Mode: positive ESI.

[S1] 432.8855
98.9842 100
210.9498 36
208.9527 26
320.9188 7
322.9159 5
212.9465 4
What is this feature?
Likely inorganic or metal-containing ion. Observed at 22.2 min.

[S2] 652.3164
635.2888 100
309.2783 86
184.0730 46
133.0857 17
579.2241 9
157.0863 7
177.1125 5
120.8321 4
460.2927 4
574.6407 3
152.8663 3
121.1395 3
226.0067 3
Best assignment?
Mass differences fit NH3 to 635.2888. Fragments with one fitting formula: 157.0863 C8H13O3+, 133.0857 C6H13O3+. Often a marker: 133.0857 (polyethylene glycol unit); isomers are possible. No confident formula. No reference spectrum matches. Observed at 22.4 min.

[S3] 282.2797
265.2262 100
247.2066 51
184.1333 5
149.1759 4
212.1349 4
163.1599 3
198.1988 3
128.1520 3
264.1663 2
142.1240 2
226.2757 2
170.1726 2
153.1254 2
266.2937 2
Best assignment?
Composition C18H36NO+; not identified further. A better scan would help confirm this. Some main peaks are unassigned, so the spectrum may be mixed. Observed at 22.5 min.

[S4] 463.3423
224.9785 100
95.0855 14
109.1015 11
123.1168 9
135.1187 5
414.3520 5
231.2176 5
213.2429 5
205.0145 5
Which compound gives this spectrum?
Fragments with one fitting formula: 123.1168 C9H15+, 109.1015 C8H13+, 95.0855 C7H11+. No confident formula. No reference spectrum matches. Observed at 22.6 min.

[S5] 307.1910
149.0230 100 C8H5O3+
289.2518 17
265.9861 16
95.0855 15 C7H11+
121.0283 14 C7H5O2+
123.1176 10 C9H15+
109.1011 9 C8H13+
121.1008 9 C9H13+
149.1331 7 C11H17+
237.1828 6
218.0213 5
135.1194 5
247.2437 5
246.9607 5
251.1948 4
223.1494 4
163.8733 4
251.1767 4
What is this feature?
Ion formula probably C18H27O4+. This spectrum alone may not be enough to confirm it. Observed at 22.6 min.

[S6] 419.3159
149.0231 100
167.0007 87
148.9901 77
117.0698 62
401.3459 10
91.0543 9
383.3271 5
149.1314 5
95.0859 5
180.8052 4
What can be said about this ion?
Ion formula probably C26H43O4+. Observed at 22.7 min.

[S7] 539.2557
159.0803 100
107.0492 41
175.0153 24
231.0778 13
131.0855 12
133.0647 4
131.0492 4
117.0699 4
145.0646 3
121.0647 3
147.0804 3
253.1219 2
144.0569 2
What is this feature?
Fragments with one fitting formula: 131.0855 C10H11+, 107.0492 C7H7O+. Formula candidates: C31H40O6P+, score 0.48. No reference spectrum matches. Observed at 22.9 min.

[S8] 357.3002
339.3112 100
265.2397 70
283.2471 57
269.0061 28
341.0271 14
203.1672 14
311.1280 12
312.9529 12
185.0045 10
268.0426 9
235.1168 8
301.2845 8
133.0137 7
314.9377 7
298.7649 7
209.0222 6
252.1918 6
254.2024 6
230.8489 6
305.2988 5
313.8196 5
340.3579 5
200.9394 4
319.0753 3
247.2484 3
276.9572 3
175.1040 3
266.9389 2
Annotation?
Composition C21H41O4+; not identified further. A better scan would help confirm this. Observed at 22.9 min.

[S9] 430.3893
311.2943 100 C20H39O2+
430.3892 65 C25H52NO4+ precursor
98.9842 18
208.9529 6
210.9500 2
Annotation?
Ion formula probably C25H52NO4+. Observed at 23.0 min.

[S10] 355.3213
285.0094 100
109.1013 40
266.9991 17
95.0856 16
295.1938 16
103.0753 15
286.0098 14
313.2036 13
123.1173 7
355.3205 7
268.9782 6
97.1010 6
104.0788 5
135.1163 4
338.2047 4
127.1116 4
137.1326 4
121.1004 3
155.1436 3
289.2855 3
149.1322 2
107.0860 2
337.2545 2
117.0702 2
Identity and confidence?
Fragments with one fitting formula: 123.1173 C9H15+, 109.1013 C8H13+, 103.0753 C5H11O2+, 97.1010 C7H13+, 95.0856 C7H11+. No confident formula. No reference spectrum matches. Observed at 23.0 min.

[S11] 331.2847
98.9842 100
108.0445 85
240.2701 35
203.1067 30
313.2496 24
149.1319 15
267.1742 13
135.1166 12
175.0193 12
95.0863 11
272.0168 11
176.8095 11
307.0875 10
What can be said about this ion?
Fragments with one fitting formula: 108.0445 C6H6NO+. No confident formula. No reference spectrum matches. Observed at 23.1 min.

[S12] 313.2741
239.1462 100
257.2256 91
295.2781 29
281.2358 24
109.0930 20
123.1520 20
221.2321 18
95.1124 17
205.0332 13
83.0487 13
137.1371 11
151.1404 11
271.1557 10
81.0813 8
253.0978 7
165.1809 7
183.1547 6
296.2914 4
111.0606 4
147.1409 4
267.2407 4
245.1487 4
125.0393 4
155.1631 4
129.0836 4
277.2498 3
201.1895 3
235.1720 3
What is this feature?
Ion formula probably C19H37O3+. Observed at 23.5 min.

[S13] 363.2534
149.0232 100 C8H5O3+
150.0266 49
266.2842 11
192.0956 7
296.3419 7
97.1002 7 C7H13+
129.8501 6
114.9312 6
223.9146 6
209.2263 6 C15H29+
137.0274 6
Which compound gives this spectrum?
Likely Diheptyl phthalate, CCCCCCCOC(=O)c1ccccc1C(=O)OCCCCCCC or a close isomer (C22H34O4, [M+H]+). Class: Benzene and substituted derivatives. Observed at 23.5 min.
Possible structures for C22H34O4 [M+H]+ (probability): Diheptyl phthalate, CCCCCCCOC(=O)c1ccccc1C(=O)OCCCCCCC (29%); Diisoheptyl phthalate, CC(C)CCCCOC(=O)c1ccccc1C(=O)OCCCCC(C)C (4%); 2-O-nonyl 1-O-pentyl benzene-1,2-dicarboxylate, CCCCCCCCCOC(=O)c1ccccc1C(=O)OCCCCC (4%); 2-tetradecoxycarbonylbenzoic acid, CCCCCCCCCCCCCCOC(=O)c1ccccc1C(=O)O (3%); other (60%)

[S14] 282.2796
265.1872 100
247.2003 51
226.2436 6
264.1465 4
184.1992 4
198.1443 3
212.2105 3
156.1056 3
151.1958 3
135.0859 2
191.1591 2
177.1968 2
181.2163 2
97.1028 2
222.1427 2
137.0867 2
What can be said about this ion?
Composition C18H36NO+; not identified further. A better scan would help confirm this. Some main peaks are unassigned, so the spectrum may be mixed. Observed at 23.6 min.

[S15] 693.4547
693.4554 100 C37H66NaO10+ precursor
505.3496 19 C28H50NaO6+
437.2139 8 C21H34NaO8+
211.0937 4 C9H16NaO4+
184.0731 4 C9H12O4+•
210.1097 3
483.3681 2 C28H51O6+
227.1273 2 C12H19O4+
504.3666 2
436.2312 2
249.1098 1 C12H18NaO4+
353.1864 1
Which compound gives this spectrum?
Ion formula probably C37H66NaO10+. Observed at 23.8 min.

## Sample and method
Species: Homo sapiens
Acquired on: LTQ Orbitrap Velos
Run details: strain: Calu-3; method: lipidomics LC-MS/MS, positive mode, C18 column, LTQ Orbitrap Velos; treatment: pandemic H1N1 influenza virus (Cal04); extract: MPLEx chloroform/methanol, organic phase (lipids); material: cultured lung cells, lipid extract; time: 0 h
Study: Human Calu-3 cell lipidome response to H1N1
